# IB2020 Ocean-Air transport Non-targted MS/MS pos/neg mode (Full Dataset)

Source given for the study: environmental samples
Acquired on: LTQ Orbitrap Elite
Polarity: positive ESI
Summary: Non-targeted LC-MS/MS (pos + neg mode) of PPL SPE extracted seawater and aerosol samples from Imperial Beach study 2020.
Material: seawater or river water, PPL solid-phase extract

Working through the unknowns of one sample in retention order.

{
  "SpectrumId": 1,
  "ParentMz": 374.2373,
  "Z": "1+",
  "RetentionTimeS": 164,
  "peakList": [[80.0490,190],[86.0959,346],[87.0435,171,"C4H7O2+"],[89.0588,874,"C4H9O2+"],[101.0589,427,"C5H9O2+"],[116.0700,205],[133.0849,928,"C6H13O3+"],[145.0853,199,"C7H13O3+"],[154.0853,251,"C8H12NO2+"],[159.1121,277],[163.0952,211,"C7H15O4+"],[176.1085,147],[177.1106,375,"C8H17O4+"],[185.1640,372],[190.1063,452,"C8H16NO4+"],[195.1218,310,"C8H19O5+"],[226.1435,235],[328.0835,225],[328.1229,306],[330.1410,176],[339.1039,178],[342.1152,167],[346.1290,169],[356.1201,415],[356.1603,1000],[356.1982,159],[357.1419,226],[357.2092,296,"C15H33O9+ loss of NH3"]]
}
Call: Ion formula C15H36NO9+; adduct and structure open. Class: Glycerolipids. A better scan would help confirm this.

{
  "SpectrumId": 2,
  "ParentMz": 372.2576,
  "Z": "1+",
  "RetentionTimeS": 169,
  "peakList": [[57.0329,44,"C3H5O+"],[87.0433,1000,"C4H7O2+"],[89.0589,459,"C4H9O2+"],[99.0431,86,"C5H7O2+"],[101.0588,518,"C5H9O2+"],[103.0744,72,"C5H11O2+"],[107.0694,56,"C4H11O3+"],[115.0745,43,"C6H11O2+"],[117.0536,40,"C5H9O3+"],[119.0695,49,"C5H11O3+"],[131.0693,153,"C6H11O3+"],[133.0850,434,"C6H13O3+"],[145.0849,338,"C7H13O3+"],[147.1009,49,"C7H15O3+"],[151.0956,84,"C6H15O4+"],[157.0847,71,"C8H13O3+"],[163.0954,231,"C7H15O4+"],[175.0953,574,"C8H15O4+"],[176.0980,42],[177.1111,53,"C8H17O4+"],[207.1213,123],[239.1474,155,"C10H23O6+"],[251.1470,64],[259.1274,79],[263.1470,132],[269.1571,48,"C11H25O7+"],[327.1989,242,"C14H31O8+ loss of C2H7N"],[328.2021,40]]
}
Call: Best ion formula, uncertain: C16H38NO8+.
Possible structures for C16H34O8 [M+NH4]+ (probability): CCOC(COCCOCCOCCOCCOCCO)OCC (in silico) (0.10) | none of these (0.90)

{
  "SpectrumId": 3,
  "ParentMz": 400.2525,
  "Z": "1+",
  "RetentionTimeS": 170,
  "peakList": [[73.0278,23],[87.0433,1000,"C4H7O2+"],[88.0465,42],[89.0589,147,"C4H9O2+"],[99.0431,24],[101.0588,105,"C5H9O2+"],[107.0693,20],[113.0586,24],[119.0691,24],[131.0693,181,"C6H11O3+"],[133.0850,164,"C6H13O3+"],[145.0848,33],[151.0958,24],[157.0849,92,"C8H13O3+"],[163.0955,37],[175.0953,767,"C8H15O4+"],[176.0984,67],[177.1113,49,"C8H17O4+"],[183.1476,20],[190.1060,51,"C8H16NO4+"],[219.1219,38],[239.1473,189,"C10H23O6+"],[245.1361,24],[263.1471,222],[264.1498,39],[281.1578,39],[308.2051,61,"C14H30NO6+ loss of C3H8O3"],[400.2564,131]]
}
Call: C17H38NO9+; most likely C17H34O9 as [M+NH4]+. No structure assigned.

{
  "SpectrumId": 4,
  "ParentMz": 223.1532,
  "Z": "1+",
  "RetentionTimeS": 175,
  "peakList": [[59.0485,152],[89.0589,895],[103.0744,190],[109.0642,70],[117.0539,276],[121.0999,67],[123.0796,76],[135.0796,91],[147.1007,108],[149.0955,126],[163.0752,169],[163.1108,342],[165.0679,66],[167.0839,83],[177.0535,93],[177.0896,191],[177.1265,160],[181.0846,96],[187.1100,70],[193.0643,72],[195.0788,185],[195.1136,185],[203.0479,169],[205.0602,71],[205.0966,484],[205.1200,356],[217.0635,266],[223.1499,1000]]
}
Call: Ion formula C10H23O5+; adduct and structure open. A better scan would help confirm this.

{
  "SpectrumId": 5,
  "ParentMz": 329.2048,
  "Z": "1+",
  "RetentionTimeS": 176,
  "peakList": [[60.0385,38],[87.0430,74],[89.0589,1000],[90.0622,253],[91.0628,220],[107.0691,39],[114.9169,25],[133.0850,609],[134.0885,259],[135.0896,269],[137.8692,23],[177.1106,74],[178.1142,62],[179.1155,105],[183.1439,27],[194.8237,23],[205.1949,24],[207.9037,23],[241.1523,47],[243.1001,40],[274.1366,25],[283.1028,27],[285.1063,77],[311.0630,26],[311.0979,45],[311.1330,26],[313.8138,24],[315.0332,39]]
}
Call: Fragments with one fitting formula: 133.0850 C6H13O3+, 89.0589 C4H9O2+, 87.0430 C4H7O2+. Often a marker: 133.0850 (polyethylene glycol unit), 89.0589 (polyethylene glycol unit); isomers are possible.

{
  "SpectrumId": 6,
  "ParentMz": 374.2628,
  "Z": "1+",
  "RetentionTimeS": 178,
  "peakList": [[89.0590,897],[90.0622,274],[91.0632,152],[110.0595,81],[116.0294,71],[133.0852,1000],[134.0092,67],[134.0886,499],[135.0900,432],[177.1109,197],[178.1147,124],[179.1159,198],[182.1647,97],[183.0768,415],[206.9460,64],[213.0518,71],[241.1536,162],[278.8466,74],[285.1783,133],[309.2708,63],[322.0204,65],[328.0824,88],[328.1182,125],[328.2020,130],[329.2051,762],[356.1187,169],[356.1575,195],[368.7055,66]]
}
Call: Neutral losses: C2H7N to 329.2051. Fragments with one fitting formula: 133.0852 C6H13O3+, 110.0595 C6H8NO+, 89.0590 C4H9O2+. Often a marker: 133.0852 (polyethylene glycol unit), 89.0590 (polyethylene glycol unit); isomers are possible.

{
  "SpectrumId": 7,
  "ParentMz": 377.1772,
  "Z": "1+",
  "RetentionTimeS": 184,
  "peakList": [[303.1031,18,"C11H20NaO8+ loss of C4H10O"],[319.1349,9,"C12H24NaO8+ loss of C3H6O"],[359.1235,7],[359.1562,6],[360.1441,6],[377.1759,1000,"C15H30NaO9+ (precursor)"]]
}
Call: C15H30NaO9+; most likely C15H30O9 as [M+Na]+. No structure assigned. Another ion of the same compound would help confirm this.

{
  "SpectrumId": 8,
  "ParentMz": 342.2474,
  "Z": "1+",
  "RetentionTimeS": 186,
  "peakList": [[87.0433,40,"C4H7O2+"],[89.0590,550,"C4H9O2+"],[103.0746,35],[107.0695,26],[131.0694,37],[133.0851,1000,"C6H13O3+"],[134.0887,26],[147.1006,48,"C7H15O3+"],[151.0951,26],[175.0948,28],[177.1109,148,"C8H17O4+"],[191.1264,29],[195.1217,42,"C8H19O5+"],[221.1373,55],[239.1475,55,"C10H23O6+"],[279.1780,40],[297.1891,260,"C13H29O7+ loss of C2H7N"],[324.1054,40],[324.1429,35]]
}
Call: C15H36NO7+; most likely C15H32O7 as [M+NH4]+. No structure assigned.

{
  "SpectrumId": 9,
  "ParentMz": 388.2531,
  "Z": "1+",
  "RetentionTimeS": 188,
  "peakList": [[86.0960,79],[87.0434,103,"C4H7O2+"],[89.0590,874,"C4H9O2+ (*CCOCCO)"],[99.0434,85,"C5H7O2+"],[101.0587,474,"C5H9O2+"],[103.0749,94,"C5H11O2+"],[133.0851,1000,"C6H13O3+ (*CCOCCOCCO)"],[138.0534,107],[144.0640,59],[145.0848,343,"C7H13O3+"],[147.1016,119],[151.0962,104,"C6H15O4+ (*OCCOCCOCCO)"],[163.0963,104,"C7H15O4+ (*COCCOCCOCCO)"],[177.1124,116],[213.2329,60],[251.1473,58],[255.1728,63],[335.1112,88],[342.1369,201],[344.1577,135],[344.1942,92],[356.1229,104],[360.1450,106],[370.1344,391],[370.1769,524],[371.1241,108],[371.1592,116],[371.2272,132]]
}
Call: Likely Octaethylene glycol, OCCOCCOCCOCCOCCOCCOCCOCCO (C16H34O9, [M+NH4]+).
Possible structures for C16H34O9 [M+NH4]+ (probability): Octaethylene glycol, OCCOCCOCCOCCOCCOCCOCCOCCO (0.78) | none of these (0.22)

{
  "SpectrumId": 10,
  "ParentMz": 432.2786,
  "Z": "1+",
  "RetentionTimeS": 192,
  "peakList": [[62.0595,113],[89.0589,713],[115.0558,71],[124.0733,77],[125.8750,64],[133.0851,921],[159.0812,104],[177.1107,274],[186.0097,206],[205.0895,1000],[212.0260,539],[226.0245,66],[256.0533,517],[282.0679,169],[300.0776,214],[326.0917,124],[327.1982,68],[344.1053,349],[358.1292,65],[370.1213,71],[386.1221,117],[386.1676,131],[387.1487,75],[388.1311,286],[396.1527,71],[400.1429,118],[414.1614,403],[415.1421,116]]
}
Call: Best ion formula, uncertain: C18H42NO10+. A better scan would help confirm this.

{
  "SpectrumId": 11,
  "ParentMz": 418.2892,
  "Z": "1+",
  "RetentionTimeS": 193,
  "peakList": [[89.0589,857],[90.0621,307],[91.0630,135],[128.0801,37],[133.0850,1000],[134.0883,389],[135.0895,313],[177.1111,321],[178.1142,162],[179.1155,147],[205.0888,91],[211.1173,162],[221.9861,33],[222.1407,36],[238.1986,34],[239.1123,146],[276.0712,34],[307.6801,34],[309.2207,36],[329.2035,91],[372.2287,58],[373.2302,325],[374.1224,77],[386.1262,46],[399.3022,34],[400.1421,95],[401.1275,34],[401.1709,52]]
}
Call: Neutral losses: C2H7N to 373.2302. Fragments with one fitting formula: 133.0850 C6H13O3+, 89.0589 C4H9O2+. Often a marker: 133.0850 (polyethylene glycol unit), 89.0589 (polyethylene glycol unit); isomers are possible.

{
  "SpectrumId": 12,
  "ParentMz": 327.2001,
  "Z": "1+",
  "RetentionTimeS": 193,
  "peakList": [[87.0433,27],[89.0589,1000,"C4H9O2+"],[107.0694,34],[133.0850,943,"C6H13O3+"],[177.1111,163,"C8H17O4+"],[239.1477,26],[283.1733,29],[327.1979,71,"C14H31O8+ (precursor)"]]
}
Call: Likely heptaethylene glycol, OCCOCCOCCOCCOCCOCCOCCO or a close isomer (C14H30O8, [M+H]+).
Possible structures for C14H30O8 [M+H]+ (probability): heptaethylene glycol, OCCOCCOCCOCCOCCOCCOCCO (0.43) | none of these (0.57)

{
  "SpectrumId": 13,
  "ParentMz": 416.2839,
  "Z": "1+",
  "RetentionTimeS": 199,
  "peakList": [[87.0433,401,"C4H7O2+"],[88.0467,20],[89.0590,784,"C4H9O2+"],[90.0622,53],[101.0590,46,"C5H9O2+"],[103.0382,192,"C4H7O3+"],[103.0744,23],[107.0694,30],[113.0589,40],[117.0536,33],[131.0694,202,"C6H11O3+"],[133.0851,1000,"C6H13O3+"],[134.0884,83],[145.0849,26],[147.0645,36],[175.0954,62,"C8H15O4+"],[177.1111,293,"C8H17O4+"],[178.1141,32],[195.1211,22],[219.1212,68,"C10H19O5+"],[221.1371,36],[239.1478,29],[283.1733,77,"C12H27O7+"],[307.1724,25],[327.1993,40,"C14H31O8+ loss of C4H11NO"],[371.2250,149,"C16H35O9+ loss of C2H7N"],[372.2273,27],[398.1701,20]]
}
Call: C18H42NO9+; most likely C18H38O9 as [M+NH4]+. No structure assigned. Class: Organooxygen compounds.
Possible structures for C18H38O9 [M+NH4]+ (probability): 3,6,9,12,15,18,21,24-octaoxahexacosan-1-ol, CCOCCOCCOCCOCCOCCOCCOCCOCCO (0.41) | none of these (0.59)

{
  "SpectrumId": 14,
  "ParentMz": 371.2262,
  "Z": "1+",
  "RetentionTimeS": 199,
  "peakList": [[87.0433,41,"C4H7O2+"],[89.0590,1000,"C4H9O2+"],[90.0623,32],[107.0695,39],[133.0851,852,"C6H13O3+"],[134.0885,34],[177.1111,146,"C8H17O4+"],[259.1275,81],[353.1375,21]]
}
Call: [M+H]+ of C16H34O9; best candidate, uncertain: Octaethylene glycol, OCCOCCOCCOCCOCCOCCOCCOCCO.
Possible structures for C16H34O9 [M+H]+ (probability): Octaethylene glycol, OCCOCCOCCOCCOCCOCCOCCOCCO (0.57) | none of these (0.43)

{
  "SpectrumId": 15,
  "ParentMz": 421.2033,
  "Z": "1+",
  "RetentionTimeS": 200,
  "peakList": [[363.1604,24,"C14H28NaO9+ loss of C3H6O"],[403.1447,8],[421.2038,1000,"C17H34NaO10+ (precursor)"]]
}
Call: C17H34NaO10+; most likely C17H34O10 as [M+Na]+. No structure assigned. Another ion of the same compound would help confirm this.

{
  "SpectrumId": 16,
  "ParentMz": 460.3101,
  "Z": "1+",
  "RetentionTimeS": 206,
  "peakList": [[87.0433,40,"C4H7O2+"],[89.0589,768,"C4H9O2+"],[90.0621,50],[107.0695,25],[131.0695,28],[133.0850,1000,"C6H13O3+"],[134.0884,86],[177.1110,266,"C8H17O4+"],[178.1145,30],[221.1369,39],[283.1738,21],[371.2237,23],[415.2515,69,"C18H39O10+ loss of C2H7N"],[416.2544,26]]
}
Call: [M+NH4]+ of C20H42O10; best candidate, uncertain: PEG-10EO, CCOCCOCCOCCOCCOCCOCCOCCOCCOCCO. Class: Organooxygen compounds.
Possible structures for C20H42O10 [M+NH4]+ (probability): PEG-10EO, CCOCCOCCOCCOCCOCCOCCOCCOCCOCCO (0.55) | none of these (0.45)

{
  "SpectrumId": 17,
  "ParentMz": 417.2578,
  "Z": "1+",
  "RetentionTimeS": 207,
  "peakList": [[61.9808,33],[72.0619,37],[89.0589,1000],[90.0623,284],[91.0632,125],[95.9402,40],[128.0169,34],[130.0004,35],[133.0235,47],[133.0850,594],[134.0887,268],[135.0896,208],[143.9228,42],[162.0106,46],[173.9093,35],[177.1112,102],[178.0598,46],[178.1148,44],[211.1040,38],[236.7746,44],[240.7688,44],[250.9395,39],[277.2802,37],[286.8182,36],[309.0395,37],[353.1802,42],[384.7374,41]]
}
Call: [M+H]+ of C18H38O10; best candidate, uncertain: Nonaethylene glycol, OCCOCCOCCOCCOCCOCCOCCOCCOCCO. The selected precursor is its M+2 isotope peak.

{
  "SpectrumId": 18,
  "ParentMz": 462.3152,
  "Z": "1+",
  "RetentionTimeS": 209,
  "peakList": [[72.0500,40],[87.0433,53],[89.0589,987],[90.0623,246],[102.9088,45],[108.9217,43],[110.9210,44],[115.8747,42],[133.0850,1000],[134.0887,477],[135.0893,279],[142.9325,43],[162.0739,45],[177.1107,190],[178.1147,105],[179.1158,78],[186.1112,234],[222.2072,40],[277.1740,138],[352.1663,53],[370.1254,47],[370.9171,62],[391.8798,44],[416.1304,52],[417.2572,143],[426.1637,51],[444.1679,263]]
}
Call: Neutral losses: C2H7N to 417.2572. Fragments with one fitting formula: 133.0850 C6H13O3+, 89.0589 C4H9O2+, 87.0433 C4H7O2+. Often a marker: 133.0850 (polyethylene glycol unit), 89.0589 (polyethylene glycol unit); isomers are possible.

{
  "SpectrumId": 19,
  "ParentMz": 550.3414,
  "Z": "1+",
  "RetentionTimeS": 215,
  "peakList": [[87.0432,66,"C4H7O2+"],[89.0588,599,"C4H9O2+"],[101.0588,95,"C5H9O2+"],[107.0693,26],[133.0849,1000,"C6H13O3+"],[145.0848,197,"C7H13O3+"],[151.0953,24],[177.1108,200,"C8H17O4+"],[189.1108,51,"C9H17O4+"],[195.1216,37],[239.1470,22],[251.1471,20]]
}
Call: Tentatively OCCOCCOCCOCC(COCCOCCO)(COCCOCCO)COCCOCCO or a related isomer (C23H48O13, [M+NH4]+).
